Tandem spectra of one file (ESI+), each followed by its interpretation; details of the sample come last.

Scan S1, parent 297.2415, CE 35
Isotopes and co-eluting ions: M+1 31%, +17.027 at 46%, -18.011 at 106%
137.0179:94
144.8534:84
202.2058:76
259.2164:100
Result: Best ion formula, uncertain: C18H33O3+. Some main peaks are unassigned, so the spectrum may be mixed. It comes off at 10.9 min.

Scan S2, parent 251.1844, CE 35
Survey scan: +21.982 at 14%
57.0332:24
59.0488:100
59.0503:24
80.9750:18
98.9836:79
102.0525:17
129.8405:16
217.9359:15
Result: Best ion formula, uncertain: C12H27O5+. This scan alone may not settle the call. It comes off at 10.9 min.

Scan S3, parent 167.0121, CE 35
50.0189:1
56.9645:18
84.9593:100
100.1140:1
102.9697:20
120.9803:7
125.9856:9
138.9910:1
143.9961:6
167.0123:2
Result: Probably not a sample metabolite as such: calcium adduct ion, CaC5H7N2O2+. Confidence 0.89. It comes off at 10.9 min.

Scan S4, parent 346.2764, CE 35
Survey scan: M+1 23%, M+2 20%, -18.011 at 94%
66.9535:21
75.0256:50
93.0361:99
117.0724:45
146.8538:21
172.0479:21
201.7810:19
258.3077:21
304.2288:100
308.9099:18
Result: Ranked ion formulas (unconfirmed): C19H40NO2S+ (score 0.19, explains 52%). Losses from the precursor: C3H6 to 304.2288. It comes off at 10.9 min.

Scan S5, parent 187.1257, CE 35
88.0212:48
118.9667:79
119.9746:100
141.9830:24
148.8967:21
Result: The ion is C9H19N2S+. This scan alone may not settle the call. Some main peaks are unassigned, so the spectrum may be mixed. The spectrum may be mixed. It comes off at 10.9 min.

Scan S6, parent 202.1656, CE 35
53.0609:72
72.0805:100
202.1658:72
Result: Ion C8H20N5O+, likely [M+H]+ of C8H19N5O; structure open. Class: Carboxylic acids and derivatives. This scan alone may not settle the call. Confidence 0.90. The spectrum may be mixed. It comes off at 10.9 min.
Structure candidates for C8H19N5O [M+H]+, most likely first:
5% N=C(N)NCCCCNC(=O)CCN (in silico)
4% 2-amino-N-[4-(diaminomethylideneamino)butyl]propanamide, CC(N)C(=O)NCCCCN=C(N)N (in silico)
3% CNCC(=O)NCCCCNC(=N)N (in silico)
88% not listed
Peak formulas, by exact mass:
72.0805: C4H10N+
202.1658: C8H20N5O+ (precursor)

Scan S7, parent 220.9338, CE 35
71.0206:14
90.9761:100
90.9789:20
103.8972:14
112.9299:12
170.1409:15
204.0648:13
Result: Reads as inorganic or metal-containing ion. Confidence 0.65. It comes off at 11.0 min.

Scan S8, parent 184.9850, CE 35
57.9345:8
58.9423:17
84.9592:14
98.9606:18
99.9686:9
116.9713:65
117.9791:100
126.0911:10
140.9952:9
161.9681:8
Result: Reads as inorganic or metal-containing ion. Confidence 0.80. It comes off at 11.0 min.

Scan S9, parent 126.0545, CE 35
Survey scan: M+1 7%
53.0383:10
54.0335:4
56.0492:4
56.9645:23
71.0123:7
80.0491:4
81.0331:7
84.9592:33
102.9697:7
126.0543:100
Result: Ion C6H8NO2+, likely [M+H]+ of C6H7NO2; structure open. It comes off at 11.0 min.

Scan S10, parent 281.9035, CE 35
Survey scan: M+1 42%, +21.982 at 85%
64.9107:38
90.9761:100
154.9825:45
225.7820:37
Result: Reads as inorganic or metal-containing ion. Confidence 0.65. It comes off at 11.0 min.

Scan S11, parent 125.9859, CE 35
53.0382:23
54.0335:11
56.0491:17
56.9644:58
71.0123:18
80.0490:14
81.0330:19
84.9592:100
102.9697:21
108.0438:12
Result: Probably not a sample metabolite as such: calcium adduct ion, CaC3H4NO2+. Confidence 0.65. The spectrum may be mixed. It comes off at 11.0 min.

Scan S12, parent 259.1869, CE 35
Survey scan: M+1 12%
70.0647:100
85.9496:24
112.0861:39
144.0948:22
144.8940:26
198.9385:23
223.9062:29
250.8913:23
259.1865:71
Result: The ion is C10H23N6O2+. This scan alone may not settle the call. It comes off at 11.0 min.

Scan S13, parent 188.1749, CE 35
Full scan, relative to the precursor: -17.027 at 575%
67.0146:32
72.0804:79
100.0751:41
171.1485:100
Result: Tentatively N1-Acetylspermidine, CC(=O)NCCCNCCCCN or a related isomer (C9H21N3O, [M+H]+). Confidence 0.52. It comes off at 11.0 min.
Structure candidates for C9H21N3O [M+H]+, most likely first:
48% N1-Acetylspermidine, CC(=O)NCCCNCCCCN
5% N-(4-aminobutyl)-2-(propylamino)acetamide, CCCNCC(=O)NCCCCN
47% not listed
Peak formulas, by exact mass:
72.0804: C4H10N+
100.0751: C5H10NO+ (loss of C4H12N2)
171.1485: C9H19N2O+ (loss of NH3)

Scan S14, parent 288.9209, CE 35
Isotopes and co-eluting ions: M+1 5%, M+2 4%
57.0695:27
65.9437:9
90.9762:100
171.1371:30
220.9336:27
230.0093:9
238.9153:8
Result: No confident match or formula. It comes off at 11.0 min.

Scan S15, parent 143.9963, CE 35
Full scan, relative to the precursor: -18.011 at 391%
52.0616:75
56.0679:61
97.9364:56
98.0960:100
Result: Reads as inorganic or metal-containing ion. This scan alone may not settle the call. Confidence 0.78. It comes off at 11.0 min.

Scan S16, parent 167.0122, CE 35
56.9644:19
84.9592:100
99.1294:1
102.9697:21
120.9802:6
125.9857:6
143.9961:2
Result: Reads as inorganic or metal-containing ion. Confidence 0.80. It comes off at 11.0 min.

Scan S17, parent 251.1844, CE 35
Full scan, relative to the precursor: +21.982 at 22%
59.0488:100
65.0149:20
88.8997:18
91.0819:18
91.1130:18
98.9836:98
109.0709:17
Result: Best ion formula, uncertain: C12H27O5+. Some main peaks are unassigned, so the spectrum may be mixed. It comes off at 11.0 min.

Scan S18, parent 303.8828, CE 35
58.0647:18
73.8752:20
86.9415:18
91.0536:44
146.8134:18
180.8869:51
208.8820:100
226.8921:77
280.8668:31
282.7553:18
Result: Reads as inorganic or metal-containing ion. Confidence 0.80. The spectrum may be mixed. It comes off at 11.0 min.

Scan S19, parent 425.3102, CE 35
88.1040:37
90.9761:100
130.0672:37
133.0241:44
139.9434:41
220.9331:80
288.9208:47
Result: Best ion formula, uncertain: C21H45O8+. This scan alone may not settle the call. Some main peaks are unassigned, so the spectrum may be mixed. The spectrum may be mixed. It comes off at 11.0 min.

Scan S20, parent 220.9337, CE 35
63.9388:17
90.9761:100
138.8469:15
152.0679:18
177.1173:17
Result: Reads as inorganic or metal-containing ion. Confidence 0.65. It comes off at 11.0 min.

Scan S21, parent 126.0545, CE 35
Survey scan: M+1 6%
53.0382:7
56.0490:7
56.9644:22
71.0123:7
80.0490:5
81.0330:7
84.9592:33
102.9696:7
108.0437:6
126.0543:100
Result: Ion C6H8NO2+, likely [M+H]+ of C6H7NO2; structure open. It comes off at 11.0 min.

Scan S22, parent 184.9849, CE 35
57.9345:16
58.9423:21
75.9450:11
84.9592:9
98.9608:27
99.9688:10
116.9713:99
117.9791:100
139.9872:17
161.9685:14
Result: Reads as inorganic or metal-containing ion. Confidence 0.80. It comes off at 11.0 min.

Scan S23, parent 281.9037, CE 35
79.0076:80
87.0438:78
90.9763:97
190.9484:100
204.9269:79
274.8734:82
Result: Reads as inorganic or metal-containing ion. Confidence 0.65. It comes off at 11.0 min.

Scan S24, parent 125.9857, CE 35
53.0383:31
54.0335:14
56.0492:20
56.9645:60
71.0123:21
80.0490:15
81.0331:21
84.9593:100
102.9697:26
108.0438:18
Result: Probably not a sample metabolite as such: calcium adduct ion, CaC3H4NO2+. Confidence 0.65. The spectrum may be mixed. It comes off at 11.0 min.

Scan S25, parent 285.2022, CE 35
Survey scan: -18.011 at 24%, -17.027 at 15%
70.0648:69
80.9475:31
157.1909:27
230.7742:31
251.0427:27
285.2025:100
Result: The ion is C12H25N6O2+. This scan alone may not settle the call. It comes off at 11.0 min.

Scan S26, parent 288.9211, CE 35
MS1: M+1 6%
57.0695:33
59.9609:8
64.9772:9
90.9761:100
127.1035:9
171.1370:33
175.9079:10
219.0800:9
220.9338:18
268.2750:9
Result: No annotation. It comes off at 11.0 min.

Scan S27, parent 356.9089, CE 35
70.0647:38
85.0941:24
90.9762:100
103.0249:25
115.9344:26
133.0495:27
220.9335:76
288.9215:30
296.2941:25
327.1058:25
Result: Reads as inorganic or metal-containing ion. This scan alone may not settle the call. Confidence 0.78. It comes off at 11.0 min.

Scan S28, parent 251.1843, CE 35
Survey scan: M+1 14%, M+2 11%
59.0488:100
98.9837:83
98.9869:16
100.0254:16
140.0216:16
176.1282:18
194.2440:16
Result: Best ion formula, uncertain: C12H27O5+. This scan alone may not settle the call. Some main peaks are unassigned, so the spectrum may be mixed. It comes off at 11.0 min.

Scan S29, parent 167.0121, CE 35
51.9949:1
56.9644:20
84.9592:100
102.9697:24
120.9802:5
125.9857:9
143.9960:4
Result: Probably not a sample metabolite as such: calcium adduct ion, CaC5H7N2O2+. Confidence 0.89. It comes off at 11.0 min.

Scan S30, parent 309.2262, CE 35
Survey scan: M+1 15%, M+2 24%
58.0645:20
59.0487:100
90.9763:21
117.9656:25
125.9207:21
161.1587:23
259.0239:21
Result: Tentatively PPG (5), CC(O)COC(C)COC(C)COC(C)COC(C)CO (C15H32O6, [M+H]+). Some main peaks are unassigned, so the spectrum may be mixed. It comes off at 11.1 min.

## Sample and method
MS platform: Obitrap ID-X Tribrid
This injection: run type: pooled QC; method: HILIC, positive ESI, metabolomics; material: Bone
Title: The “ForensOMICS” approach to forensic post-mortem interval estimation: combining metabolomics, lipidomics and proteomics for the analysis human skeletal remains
